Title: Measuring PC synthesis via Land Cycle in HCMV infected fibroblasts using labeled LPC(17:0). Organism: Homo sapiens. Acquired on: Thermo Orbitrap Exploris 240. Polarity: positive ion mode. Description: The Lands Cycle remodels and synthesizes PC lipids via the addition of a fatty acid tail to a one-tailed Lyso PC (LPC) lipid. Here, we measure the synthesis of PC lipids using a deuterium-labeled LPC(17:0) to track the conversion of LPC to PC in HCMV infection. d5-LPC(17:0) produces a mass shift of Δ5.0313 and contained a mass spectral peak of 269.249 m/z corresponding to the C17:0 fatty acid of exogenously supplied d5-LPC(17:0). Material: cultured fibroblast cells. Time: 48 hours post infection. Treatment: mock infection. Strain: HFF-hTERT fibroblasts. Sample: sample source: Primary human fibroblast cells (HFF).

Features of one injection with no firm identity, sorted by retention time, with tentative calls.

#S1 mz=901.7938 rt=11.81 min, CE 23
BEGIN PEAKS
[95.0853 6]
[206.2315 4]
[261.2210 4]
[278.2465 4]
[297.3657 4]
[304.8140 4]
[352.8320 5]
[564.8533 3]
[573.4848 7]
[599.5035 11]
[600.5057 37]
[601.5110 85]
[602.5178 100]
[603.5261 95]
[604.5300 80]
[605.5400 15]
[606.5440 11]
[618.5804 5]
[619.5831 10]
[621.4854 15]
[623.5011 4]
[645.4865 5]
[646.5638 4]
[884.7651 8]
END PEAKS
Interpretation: Ion formula C56H105N2O6+; adduct and structure open. This ion alone may not settle the call.

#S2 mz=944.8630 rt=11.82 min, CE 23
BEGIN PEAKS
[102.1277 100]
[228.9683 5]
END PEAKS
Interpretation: Best ion formula, uncertain: C60H114NO6+. (p = 0.72)

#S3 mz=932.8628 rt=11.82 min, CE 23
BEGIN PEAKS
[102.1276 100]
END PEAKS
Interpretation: Ion formula C59H114NO6+; adduct and structure open. A better scan would help confirm this. (p = 0.92)
